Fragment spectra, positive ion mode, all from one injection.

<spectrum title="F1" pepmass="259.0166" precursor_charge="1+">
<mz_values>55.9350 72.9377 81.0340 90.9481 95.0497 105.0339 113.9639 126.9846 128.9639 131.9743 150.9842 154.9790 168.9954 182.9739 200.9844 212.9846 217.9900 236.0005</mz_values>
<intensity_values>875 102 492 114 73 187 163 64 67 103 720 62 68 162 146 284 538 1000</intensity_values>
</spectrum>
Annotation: Reads as inorganic or metal-containing ion. Retention time: 0.5 min. Collision energy 57.

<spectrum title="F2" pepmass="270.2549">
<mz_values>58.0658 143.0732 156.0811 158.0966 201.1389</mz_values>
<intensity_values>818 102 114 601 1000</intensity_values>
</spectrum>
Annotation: Fragments with one fitting formula: 58.0658 C3H8N+. The spectrum may be mixed. Retention time: 1.8 min. Collision energy 57.

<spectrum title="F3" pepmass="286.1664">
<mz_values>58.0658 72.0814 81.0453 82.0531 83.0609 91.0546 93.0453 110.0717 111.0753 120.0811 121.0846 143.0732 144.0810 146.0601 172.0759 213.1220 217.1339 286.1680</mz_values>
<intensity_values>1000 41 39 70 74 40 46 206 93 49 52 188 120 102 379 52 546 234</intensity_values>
<ann>"C3H8N+" "C4H10N+" "" "" "C4H7N2+" "" "C5H5N2+" "C5H8N3+" "" "C8H10N+" "" "C10H9N+•" "C10H10N+" "C9H8NO+" "C11H10NO+" "" "C13H17N2O+ loss of C2H3N3" "precursor"</ann>
</spectrum>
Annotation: C15H20N5O+; most likely C15H19N5O as [M+H]+. No structure assigned. Likely class: Indoles and derivatives. Retention time: 2.1 min. Collision energy 57.
Structure candidates for C15H19N5O [M+H]+, most likely first: CN(C)CCc1c[nH]c2cc(O)c(Cn3cncn3)cc12 (0.14) | CN(C)CCc1c[nH]c2ccc(Cn3cncn3)c(O)c12 (in silico) (0.04) | CN(C)CCc1cc2c(O)c(Cn3cncn3)ccc2[nH]1 (in silico) (0.03) | CN(C)CCc1c[nH]c2ccc(C(O)n3cncn3)cc12 (in silico) (0.03) | CN(C)CCc1c[nH]c2c(O)cc(Cn3cncn3)cc12 (in silico) (0.03) | something else (0.73)

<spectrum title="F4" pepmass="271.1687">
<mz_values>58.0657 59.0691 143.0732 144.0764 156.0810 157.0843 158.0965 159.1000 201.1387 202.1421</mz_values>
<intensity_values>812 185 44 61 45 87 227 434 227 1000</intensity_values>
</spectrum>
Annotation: Fragments with one fitting formula: 58.0657 C3H8N+. The spectrum may be mixed. Retention time: 1.8 min. Collision energy 57.

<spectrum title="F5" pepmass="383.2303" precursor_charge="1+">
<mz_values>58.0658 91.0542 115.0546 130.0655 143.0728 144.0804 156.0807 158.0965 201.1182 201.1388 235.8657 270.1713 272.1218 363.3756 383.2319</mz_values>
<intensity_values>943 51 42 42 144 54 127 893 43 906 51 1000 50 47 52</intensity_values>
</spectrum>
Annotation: Fragments with one fitting formula: 158.0965 C11H12N+, 91.0542 C7H7+, 58.0658 C3H8N+. Retention time: 1.8 min. Collision energy 57.

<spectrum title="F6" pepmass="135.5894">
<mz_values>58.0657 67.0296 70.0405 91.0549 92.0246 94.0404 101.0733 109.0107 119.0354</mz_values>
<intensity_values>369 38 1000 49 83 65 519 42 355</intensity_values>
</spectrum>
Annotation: Not annotated. Retention time: 1.8 min. Collision energy 57.

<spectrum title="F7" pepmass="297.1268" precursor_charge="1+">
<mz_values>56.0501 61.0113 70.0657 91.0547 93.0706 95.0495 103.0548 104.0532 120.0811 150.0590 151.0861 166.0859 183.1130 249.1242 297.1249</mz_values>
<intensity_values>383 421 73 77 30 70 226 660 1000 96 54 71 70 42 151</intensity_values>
<ann>"C3H6N+" "C2H5S+" "C4H8N+" "C7H7+" "" "C6H7O+" "C8H7+" "C4H10NS+" "C8H10N+" "C5H12NO2S+" "C8H11N2O+" "C9H12NO2+" "C9H15N2O2+" "C13H17N2O3+ loss of CH4S" "precursor"</ann>
</spectrum>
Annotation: [M+H]+ of C14H20N2O3S; probably H-Phe-Met-OH, CSCCC(NC(=O)C(N)Cc1ccccc1)C(=O)O or a near isomer. Likely class: Carboxylic acids and derivatives. Retention time: 2.2 min. Collision energy 57.
Structure candidates for C14H20N2O3S [M+H]+, most likely first: H-Phe-Met-OH, CSCCC(NC(=O)C(N)Cc1ccccc1)C(=O)O (0.81) | something else (0.19)

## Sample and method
Instrument: Thermo Q Exactive HF hybrid Orbitrap
Run details: treatment: Rizatriptanbenzoate; run type: medium control; dose: 20 µM; medium: Brain Heart Infusion; material: bacterial growth medium
Dataset: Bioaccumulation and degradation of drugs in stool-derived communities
